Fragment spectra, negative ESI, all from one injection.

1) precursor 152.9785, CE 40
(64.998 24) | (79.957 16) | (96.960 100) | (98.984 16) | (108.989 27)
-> Reads as inorganic or metal-containing ion. The spectrum may be mixed. Observed at 333 s.

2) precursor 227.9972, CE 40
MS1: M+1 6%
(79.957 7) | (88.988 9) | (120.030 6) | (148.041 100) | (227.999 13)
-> C8H6NO5S-; most likely C8H7NO5S as [M-H]-. No structure assigned. Observed at 413 s.
Fragment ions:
  227.999 = precursor
  148.041 = C8H6NO2- (SO3 lost)
  88.988 = C2HO4-
Possible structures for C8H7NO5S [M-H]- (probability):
  (5-hydroxy-1H-indol-6-yl) hydrogen sulfate, O=S(=O)(O)Oc1cc2[nH]ccc2cc1O: 8%
  Cc1nc2cc(S(=O)(=O)O)c(O)cc2o1 (in silico): 7%
  none of these: 85%

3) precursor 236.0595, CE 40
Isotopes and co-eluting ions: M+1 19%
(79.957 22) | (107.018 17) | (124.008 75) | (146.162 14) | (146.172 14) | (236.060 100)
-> Ion formula probably C8H14NO5S-. Observed at 380 s.
Fragment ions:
  236.060 = precursor
  124.008 = C2H6NO3S-
  107.018 = C3H7O2S-

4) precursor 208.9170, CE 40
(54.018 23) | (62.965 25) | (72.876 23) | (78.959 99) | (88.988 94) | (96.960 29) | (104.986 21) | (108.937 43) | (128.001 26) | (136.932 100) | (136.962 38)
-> Reads as inorganic or metal-containing ion. The spectrum may be mixed. Observed at 394 s.

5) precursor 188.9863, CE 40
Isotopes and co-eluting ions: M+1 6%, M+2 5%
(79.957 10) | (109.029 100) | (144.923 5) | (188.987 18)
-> C6H5O5S-; most likely C6H6O5S as [M-H]-. No structure assigned. Observed at 419 s.
Fragment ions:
  188.987 = precursor
  109.029 = C6H5O2- (SO3 lost)
Possible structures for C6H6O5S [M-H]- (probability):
  Quinol sulfate, O=S(=O)(O)Oc1ccc(O)cc1: 10%
  2-hydroperoxybenzenesulfonic acid, O=S(=O)(O)c1ccccc1OO: 4%
  Dobesilic acid, O=S(=O)(O)c1cc(O)ccc1O: 3%
  2,6-dioxocyclohex-3-ene-1-sulfonic acid, O=C1C=CCC(=O)C1S(=O)(=O)O: 3%
  none of these: 80%

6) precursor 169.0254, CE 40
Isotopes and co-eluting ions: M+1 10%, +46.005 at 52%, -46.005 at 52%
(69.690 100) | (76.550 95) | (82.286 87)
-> Ion formula probably C6H5N2O4-. A better scan would help confirm this. Some main peaks are unassigned, so the spectrum may be mixed. Observed at 358 s.

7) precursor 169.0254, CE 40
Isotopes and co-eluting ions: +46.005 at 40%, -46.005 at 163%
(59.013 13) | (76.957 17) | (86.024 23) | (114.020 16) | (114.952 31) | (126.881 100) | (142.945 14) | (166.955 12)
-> No confident formula. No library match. Observed at 422 s.

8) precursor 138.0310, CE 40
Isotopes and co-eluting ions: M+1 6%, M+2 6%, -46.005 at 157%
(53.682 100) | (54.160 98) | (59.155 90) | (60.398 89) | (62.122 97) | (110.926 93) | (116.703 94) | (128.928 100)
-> Ion formula C5H4N3O2-; adduct and structure open. A better scan would help confirm this. Some main peaks are unassigned, so the spectrum may be mixed. Observed at 360 s.

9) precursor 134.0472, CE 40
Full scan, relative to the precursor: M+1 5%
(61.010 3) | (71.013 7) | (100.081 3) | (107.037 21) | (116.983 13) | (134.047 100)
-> Ion formula C5H4N5-; adduct and structure open. May be an in-source fragment. Observed at 343 s.

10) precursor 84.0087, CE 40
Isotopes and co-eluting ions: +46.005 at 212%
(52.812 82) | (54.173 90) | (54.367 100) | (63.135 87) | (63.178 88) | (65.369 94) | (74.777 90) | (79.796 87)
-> Ion formula probably C3H2NO2-. This ion alone may not settle the call. Observed at 347 s.

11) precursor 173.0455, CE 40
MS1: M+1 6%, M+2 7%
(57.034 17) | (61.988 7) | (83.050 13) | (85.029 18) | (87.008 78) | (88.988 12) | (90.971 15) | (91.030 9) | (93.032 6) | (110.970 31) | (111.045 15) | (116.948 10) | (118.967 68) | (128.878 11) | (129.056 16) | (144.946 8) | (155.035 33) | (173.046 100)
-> Ion formula probably C7H9O5-. This spectrum alone may not be enough to confirm it. Observed at 391 s.
Fragment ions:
  173.046 = precursor
  155.035 = C7H7O4- (H2O lost)
  129.056 = C6H9O3- (CO2 lost)
  111.045 = C6H7O2- (CH2O3 lost)
  88.988 = C2HO4- (C5H8O lost)
  87.008 = C3H3O3- (C4H6O2 lost)
  85.029 = C4H5O2- (C3H4O3 lost)
  83.050 = C5H7O- (C2H2O4 lost)
  57.034 = C3H5O-
Possible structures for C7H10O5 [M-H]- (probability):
  3,4,5-trihydroxycyclohex-2-ene-1-carboxylic acid, O=C(O)C1C=C(O)C(O)C(O)C1: 9%
  O=C1CCC(CC(O)C(=O)O)O1 (in silico): 7%
  2-(3-oxopropyl)butanedioic acid, O=CCCC(CC(=O)O)C(=O)O: 4%
  none of these: 80%

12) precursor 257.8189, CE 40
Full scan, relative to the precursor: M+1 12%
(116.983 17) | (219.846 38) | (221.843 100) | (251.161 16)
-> Reads as inorganic or metal-containing ion. Observed at 350 s.

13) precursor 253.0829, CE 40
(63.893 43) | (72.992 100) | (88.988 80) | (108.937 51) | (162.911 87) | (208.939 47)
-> Ion formula C11H13N2O5-; adduct and structure open. This ion alone may not settle the call. Some main peaks are unassigned, so the spectrum may be mixed. The spectrum may be mixed. Observed at 393 s.

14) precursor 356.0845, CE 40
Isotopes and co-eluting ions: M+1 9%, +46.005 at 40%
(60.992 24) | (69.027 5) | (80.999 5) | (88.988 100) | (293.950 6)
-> No confident formula. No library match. Observed at 343 s.

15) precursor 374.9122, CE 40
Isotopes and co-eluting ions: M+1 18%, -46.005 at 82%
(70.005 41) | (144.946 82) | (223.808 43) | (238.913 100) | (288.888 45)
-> Reads as inorganic or metal-containing ion. Observed at 372 s.

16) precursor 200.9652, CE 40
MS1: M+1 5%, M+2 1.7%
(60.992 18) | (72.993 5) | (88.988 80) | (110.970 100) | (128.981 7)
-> Reads as inorganic or metal-containing ion. Observed at 413 s.

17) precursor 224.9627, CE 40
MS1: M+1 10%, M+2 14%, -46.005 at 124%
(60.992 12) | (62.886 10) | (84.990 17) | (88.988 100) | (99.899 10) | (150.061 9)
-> Ion formula probably C6H6ClO5S-. This ion alone may not settle the call. Observed at 385 s.
Fragment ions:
  88.988 = C2HO4-
  60.992 = CHO3-

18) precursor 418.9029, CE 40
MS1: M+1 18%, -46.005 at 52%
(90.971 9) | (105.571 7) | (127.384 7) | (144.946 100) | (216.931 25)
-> Reads as inorganic or metal-containing ion. Observed at 410 s.

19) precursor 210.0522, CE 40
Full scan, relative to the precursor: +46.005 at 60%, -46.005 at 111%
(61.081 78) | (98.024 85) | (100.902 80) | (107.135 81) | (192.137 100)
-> Ion formula probably C8H8N3O4-. Some main peaks are unassigned, so the spectrum may be mixed. Observed at 398 s.

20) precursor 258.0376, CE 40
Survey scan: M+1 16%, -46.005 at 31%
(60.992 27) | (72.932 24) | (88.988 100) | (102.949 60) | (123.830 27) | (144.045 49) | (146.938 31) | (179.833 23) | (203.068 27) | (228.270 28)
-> Ion formula probably C11H9NNaO5-. This ion alone may not settle the call. Some main peaks are unassigned, so the spectrum may be mixed. Observed at 391 s.

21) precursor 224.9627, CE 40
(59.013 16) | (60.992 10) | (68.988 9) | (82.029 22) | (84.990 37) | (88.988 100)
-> Ion formula probably C6H6ClO5S-. This ion alone may not settle the call. The spectrum may be mixed. Observed at 407 s.
Fragment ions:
  88.988 = C2HO4-
  60.992 = CHO3-
  59.013 = C2H3O2-

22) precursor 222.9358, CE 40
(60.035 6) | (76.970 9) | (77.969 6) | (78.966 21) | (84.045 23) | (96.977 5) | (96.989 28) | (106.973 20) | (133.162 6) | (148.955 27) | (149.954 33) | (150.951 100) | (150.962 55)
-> Reads as inorganic or metal-containing ion. Observed at 353 s.

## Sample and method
Organism or sample type: Canis lupus familiaris
Mass spectrometer: Thermo Q Exactive Orbitrap
Material: serum
Run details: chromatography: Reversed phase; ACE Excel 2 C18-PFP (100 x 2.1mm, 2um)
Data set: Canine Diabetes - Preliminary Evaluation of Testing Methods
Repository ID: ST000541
